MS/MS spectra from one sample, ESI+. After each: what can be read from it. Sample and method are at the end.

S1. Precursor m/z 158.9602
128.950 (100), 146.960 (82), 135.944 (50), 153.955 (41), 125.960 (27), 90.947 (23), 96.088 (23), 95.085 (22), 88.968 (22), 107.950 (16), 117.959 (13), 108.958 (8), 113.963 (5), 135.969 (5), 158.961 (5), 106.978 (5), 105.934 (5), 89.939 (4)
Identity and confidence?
Likely inorganic or metal-containing ion. Retention time: 167 s.

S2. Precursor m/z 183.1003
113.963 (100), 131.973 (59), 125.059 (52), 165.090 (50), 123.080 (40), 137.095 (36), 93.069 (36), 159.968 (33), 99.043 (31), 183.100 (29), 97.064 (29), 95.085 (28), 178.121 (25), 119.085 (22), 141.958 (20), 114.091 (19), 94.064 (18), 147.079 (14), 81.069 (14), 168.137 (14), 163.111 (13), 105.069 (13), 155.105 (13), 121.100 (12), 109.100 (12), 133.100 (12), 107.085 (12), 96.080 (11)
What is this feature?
Likely formula C10H14O3 ([M+H]+, ion C10H15O3+). Retention time: 178 s.
Annotated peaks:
  m/z 183.100 precursor
  m/z 165.090 C10H13O2+ loss of H2O
  m/z 155.105 C9H15O2+ loss of CO
  m/z 147.079 C10H11O+ loss of 2 H2O
  m/z 137.095 C9H13O+ loss of CH2O2
  m/z 125.059 C7H9O2+ loss of C3H6O
  m/z 123.080 C8H11O+ loss of C2H4O2
  m/z 121.100 C9H13+ loss of CH2O3
  m/z 119.085 C9H11+ loss of CH2O2 + H2O
  m/z 109.100 C8H13+ loss of C2H2O3
  m/z 107.085 C8H11+ loss of C2H4O3
  m/z 105.069 C8H9+ loss of C2H6O3
  m/z 99.043 C5H7O2+ loss of C5H8O
  m/z 97.064 C6H9O+ loss of C4H6O2
  m/z 95.085 C7H11+ loss of C3H4O3
  m/z 93.069 C7H9+ loss of C3H6O3
  m/z 81.069 C6H9+

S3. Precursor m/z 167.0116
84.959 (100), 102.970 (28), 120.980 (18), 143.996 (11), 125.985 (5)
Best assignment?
Likely inorganic or metal-containing ion. Retention time: 168 s.

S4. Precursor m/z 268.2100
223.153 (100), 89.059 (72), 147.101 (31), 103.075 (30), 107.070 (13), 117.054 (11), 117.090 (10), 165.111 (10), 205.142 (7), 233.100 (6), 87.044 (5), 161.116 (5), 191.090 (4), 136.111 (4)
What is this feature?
Likely formula C12H26O5 ([M+NH4]+, ion C12H30NO5+). Likely class: Organooxygen compounds. Retention time: 176 s.
Annotated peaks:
  m/z 223.153 C10H23O5+ loss of C2H7N
  m/z 205.142 C10H21O4+ loss of C2H9NO
  m/z 165.111 C7H17O4+
  m/z 147.101 C7H15O3+
  m/z 117.090 C6H13O2+
  m/z 117.054 C5H9O3+
  m/z 107.070 C4H11O3+
  m/z 103.075 C5H11O2+
  m/z 89.059 C4H9O2+
  m/z 87.044 C4H7O2+

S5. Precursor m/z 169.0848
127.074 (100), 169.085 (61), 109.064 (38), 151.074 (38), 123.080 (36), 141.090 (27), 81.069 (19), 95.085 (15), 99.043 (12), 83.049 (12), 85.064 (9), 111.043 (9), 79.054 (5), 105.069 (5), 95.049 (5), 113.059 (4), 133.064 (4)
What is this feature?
Ion formula probably C9H13O3+. This spectrum alone may not be enough to confirm it. Retention time: 175 s.
Annotated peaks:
  m/z 169.085 precursor
  m/z 151.074 C9H11O2+ loss of H2O
  m/z 141.090 C8H13O2+ loss of CO
  m/z 133.064 C9H9O+ loss of 2 H2O
  m/z 127.074 C7H11O2+ loss of C2H2O
  m/z 123.080 C8H11O+ loss of CH2O2
  m/z 113.059 C6H9O2+ loss of C3H4O
  m/z 111.043 C6H7O2+ loss of C3H6O
  m/z 109.064 C7H9O+ loss of C2H4O2
  m/z 105.069 C8H9+ loss of CH2O2 + H2O
  m/z 99.043 C5H7O2+ loss of C4H6O
  m/z 95.085 C7H11+ loss of C2H2O3
  m/z 95.049 C6H7O+ loss of C3H6O2
  m/z 85.064 C5H9O+ loss of C4H4O2
  m/z 83.049 C5H7O+ loss of C4H6O2
  m/z 81.069 C6H9+ loss of C3H4O3
  m/z 79.054 C6H7+ loss of C3H6O3
Ranked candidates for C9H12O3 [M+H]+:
  3-methyl-4,7-dioxooct-2-enal, CC(=O)CCC(=O)C(C)=CC=O (0.04)
  3-acetyl-4-methylhex-3-ene-2,5-dione, CC(=O)C(C)=C(C(C)=O)C(C)=O (0.03)
  4-acetylhept-3-ene-2,6-dione, CC(=O)C=C(CC(C)=O)C(C)=O (0.03)
  CC(=O)C1=C(C)OC2OCCC12 (0.03)
  something else (0.87)

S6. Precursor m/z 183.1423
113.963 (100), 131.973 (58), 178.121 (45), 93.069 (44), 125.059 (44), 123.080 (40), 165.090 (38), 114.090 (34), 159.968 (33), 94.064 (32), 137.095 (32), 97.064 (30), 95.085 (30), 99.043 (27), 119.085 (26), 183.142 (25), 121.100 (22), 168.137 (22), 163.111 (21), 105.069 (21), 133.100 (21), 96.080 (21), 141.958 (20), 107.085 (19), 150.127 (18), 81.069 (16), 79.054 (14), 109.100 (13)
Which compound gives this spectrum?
Not annotated. Retention time: 178 s.

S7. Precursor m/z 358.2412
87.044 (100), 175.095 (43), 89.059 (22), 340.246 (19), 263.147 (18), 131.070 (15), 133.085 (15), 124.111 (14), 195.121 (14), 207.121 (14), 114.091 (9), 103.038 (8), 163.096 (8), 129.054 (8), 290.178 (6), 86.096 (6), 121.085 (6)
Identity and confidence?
Ion formula probably C15H36NO8+. This spectrum alone may not be enough to confirm it. Retention time: 175 s.
Annotated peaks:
  m/z 263.147 C12H23O6+ loss of C3H13NO2
  m/z 195.121 C8H19O5+
  m/z 175.095 C8H15O4+
  m/z 163.096 C7H15O4+
  m/z 133.085 C6H13O3+
  m/z 131.070 C6H11O3+
  m/z 129.054 C6H9O3+
  m/z 121.085 C5H13O3+
  m/z 103.038 C4H7O3+
  m/z 89.059 C4H9O2+
  m/z 87.044 C4H7O2+

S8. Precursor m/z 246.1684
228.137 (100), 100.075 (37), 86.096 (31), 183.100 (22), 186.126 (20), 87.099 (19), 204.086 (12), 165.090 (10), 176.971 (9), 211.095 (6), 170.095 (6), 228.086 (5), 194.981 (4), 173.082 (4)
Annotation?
Ion formula C12H24NO4+; adduct and structure open. A better scan would help confirm this. Retention time: 171 s.

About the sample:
Source given for the study: environmental samples
MS platform: Q Exactive
Run details: material: sea spray aerosol; setting: BEAST 2018 mesocosm experiment; bloom: 1
Dataset: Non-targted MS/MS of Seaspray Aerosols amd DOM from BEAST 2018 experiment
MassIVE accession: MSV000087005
